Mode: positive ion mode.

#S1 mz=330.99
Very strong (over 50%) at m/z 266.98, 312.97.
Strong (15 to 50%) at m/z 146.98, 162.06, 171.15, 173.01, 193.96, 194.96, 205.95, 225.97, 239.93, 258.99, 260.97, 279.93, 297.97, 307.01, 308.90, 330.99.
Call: Reads as inorganic or metal-containing ion. RT 5.1 min.

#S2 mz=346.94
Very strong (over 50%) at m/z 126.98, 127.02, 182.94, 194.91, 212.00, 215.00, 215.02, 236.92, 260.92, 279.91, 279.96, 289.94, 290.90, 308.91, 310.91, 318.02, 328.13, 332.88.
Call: Reads as inorganic or metal-containing ion. RT 5.3 min.

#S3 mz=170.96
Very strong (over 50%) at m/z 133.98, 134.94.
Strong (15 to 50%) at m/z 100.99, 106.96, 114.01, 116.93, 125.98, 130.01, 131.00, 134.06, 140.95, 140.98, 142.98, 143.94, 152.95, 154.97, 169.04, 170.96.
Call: Reads as inorganic or metal-containing ion. RT 5.3 min.

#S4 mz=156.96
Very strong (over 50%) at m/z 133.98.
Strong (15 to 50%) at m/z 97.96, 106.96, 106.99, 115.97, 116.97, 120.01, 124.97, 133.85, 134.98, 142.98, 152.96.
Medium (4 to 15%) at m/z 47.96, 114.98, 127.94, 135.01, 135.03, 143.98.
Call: Reads as inorganic or metal-containing ion. RT 5.8 min.

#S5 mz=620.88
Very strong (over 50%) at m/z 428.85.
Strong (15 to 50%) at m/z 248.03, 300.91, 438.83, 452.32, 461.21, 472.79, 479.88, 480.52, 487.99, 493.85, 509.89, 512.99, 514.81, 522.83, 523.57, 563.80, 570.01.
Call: Reads as inorganic or metal-containing ion. RT 6.1 min.

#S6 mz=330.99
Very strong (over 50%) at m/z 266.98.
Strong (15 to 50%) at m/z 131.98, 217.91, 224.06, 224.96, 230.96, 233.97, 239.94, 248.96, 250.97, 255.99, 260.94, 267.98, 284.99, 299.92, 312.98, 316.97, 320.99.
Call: Reads as inorganic or metal-containing ion. RT 6.4 min.

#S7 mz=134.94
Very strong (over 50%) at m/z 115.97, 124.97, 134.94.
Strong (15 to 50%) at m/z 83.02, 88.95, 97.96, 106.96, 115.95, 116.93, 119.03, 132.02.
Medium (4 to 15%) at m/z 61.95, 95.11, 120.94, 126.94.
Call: Reads as inorganic or metal-containing ion. RT 7.5 min.

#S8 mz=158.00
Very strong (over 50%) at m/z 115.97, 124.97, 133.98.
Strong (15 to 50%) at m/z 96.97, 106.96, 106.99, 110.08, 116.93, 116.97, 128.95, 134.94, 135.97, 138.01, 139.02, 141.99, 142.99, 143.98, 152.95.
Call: Reads as inorganic or metal-containing ion. RT 7.8 min.

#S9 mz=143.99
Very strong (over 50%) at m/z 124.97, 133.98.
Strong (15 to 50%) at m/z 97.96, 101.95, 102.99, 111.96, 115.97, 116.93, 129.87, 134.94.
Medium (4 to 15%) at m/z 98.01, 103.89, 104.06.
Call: Reads as inorganic or metal-containing ion. RT 7.9 min.

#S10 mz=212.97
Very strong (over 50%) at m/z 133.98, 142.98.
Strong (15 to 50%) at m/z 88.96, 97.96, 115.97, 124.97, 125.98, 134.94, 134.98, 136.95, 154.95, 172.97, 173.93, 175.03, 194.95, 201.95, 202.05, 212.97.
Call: Reads as inorganic or metal-containing ion. RT 8.2 min.

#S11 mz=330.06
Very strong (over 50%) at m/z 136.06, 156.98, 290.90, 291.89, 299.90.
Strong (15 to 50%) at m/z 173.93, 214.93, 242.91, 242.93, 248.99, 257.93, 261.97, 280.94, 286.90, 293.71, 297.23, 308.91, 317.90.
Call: Reads as inorganic or metal-containing ion. RT 8.2 min.

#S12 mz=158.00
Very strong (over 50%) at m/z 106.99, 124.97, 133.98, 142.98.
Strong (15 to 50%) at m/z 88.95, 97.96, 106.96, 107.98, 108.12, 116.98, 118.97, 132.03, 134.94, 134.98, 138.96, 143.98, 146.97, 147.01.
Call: Reads as inorganic or metal-containing ion. RT 8.3 min.

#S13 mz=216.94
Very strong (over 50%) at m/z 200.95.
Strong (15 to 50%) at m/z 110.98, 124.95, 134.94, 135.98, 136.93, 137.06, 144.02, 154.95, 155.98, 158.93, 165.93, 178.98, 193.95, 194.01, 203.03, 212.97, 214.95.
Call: Reads as inorganic or metal-containing ion. RT 8.3 min.

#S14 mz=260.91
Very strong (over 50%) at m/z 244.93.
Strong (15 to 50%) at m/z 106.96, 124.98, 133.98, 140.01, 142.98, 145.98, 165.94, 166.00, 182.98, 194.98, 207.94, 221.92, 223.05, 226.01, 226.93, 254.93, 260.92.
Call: Reads as inorganic or metal-containing ion. RT 8.4 min.

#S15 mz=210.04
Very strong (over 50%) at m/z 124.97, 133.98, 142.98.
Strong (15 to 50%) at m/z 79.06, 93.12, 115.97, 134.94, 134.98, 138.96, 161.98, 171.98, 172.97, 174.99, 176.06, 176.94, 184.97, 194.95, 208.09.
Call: Reads as inorganic or metal-containing ion. RT 8.4 min.

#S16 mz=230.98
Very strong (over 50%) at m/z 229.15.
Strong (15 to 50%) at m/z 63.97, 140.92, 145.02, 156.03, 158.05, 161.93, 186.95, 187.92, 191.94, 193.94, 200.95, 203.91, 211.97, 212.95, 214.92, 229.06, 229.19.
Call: Reads as inorganic or metal-containing ion. RT 8.4 min.

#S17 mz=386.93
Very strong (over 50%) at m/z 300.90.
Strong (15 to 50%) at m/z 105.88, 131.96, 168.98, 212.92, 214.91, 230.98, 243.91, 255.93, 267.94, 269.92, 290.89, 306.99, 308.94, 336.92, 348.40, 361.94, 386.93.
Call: Reads as inorganic or metal-containing ion. RT 8.6 min.

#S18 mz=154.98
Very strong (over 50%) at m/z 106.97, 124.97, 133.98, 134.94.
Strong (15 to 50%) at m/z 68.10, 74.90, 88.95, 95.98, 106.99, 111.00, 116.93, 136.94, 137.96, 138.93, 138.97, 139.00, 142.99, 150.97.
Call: Reads as inorganic or metal-containing ion. RT 8.9 min.

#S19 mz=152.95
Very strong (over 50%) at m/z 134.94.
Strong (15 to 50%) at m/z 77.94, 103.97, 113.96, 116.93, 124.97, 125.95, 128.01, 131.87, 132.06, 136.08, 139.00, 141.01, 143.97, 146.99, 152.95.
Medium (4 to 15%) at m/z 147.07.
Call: Reads as inorganic or metal-containing ion. RT 9.0 min.

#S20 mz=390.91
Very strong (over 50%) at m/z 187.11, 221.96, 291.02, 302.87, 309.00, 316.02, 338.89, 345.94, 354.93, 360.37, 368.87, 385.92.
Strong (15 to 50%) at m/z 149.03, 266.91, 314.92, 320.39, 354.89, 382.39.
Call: Reads as inorganic or metal-containing ion. RT 9.0 min.

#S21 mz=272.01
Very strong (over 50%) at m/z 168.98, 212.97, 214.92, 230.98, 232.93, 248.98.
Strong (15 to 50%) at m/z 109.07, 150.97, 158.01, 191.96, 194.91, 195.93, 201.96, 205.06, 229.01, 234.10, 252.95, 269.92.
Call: Reads as inorganic or metal-containing ion. RT 9.1 min.

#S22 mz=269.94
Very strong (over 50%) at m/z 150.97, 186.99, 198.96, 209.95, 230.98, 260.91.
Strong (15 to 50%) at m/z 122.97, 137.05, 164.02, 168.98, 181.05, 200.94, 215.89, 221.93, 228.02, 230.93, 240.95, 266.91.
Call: Reads as inorganic or metal-containing ion. RT 9.1 min.

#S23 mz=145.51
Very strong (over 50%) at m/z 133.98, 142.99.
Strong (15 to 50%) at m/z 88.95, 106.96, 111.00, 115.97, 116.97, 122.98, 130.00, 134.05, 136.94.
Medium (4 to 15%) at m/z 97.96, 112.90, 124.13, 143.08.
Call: Reads as inorganic or metal-containing ion. RT 9.3 min.

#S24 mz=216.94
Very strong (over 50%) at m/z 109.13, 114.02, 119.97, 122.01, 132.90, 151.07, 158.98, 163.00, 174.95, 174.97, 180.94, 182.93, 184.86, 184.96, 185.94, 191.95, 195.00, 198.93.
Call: Reads as inorganic or metal-containing ion. RT 9.5 min.

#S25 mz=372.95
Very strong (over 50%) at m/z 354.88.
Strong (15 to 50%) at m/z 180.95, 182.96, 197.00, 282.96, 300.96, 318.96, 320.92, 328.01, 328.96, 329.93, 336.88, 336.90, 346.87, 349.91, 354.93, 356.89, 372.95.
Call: Reads as inorganic or metal-containing ion. RT 9.6 min.

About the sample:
Instrument: maXis
Sample metadata: dose: 10 mg per 100 uL; run type: medium control; material: plant feed
Title: Autism MIA mouse model 20140808
Accession: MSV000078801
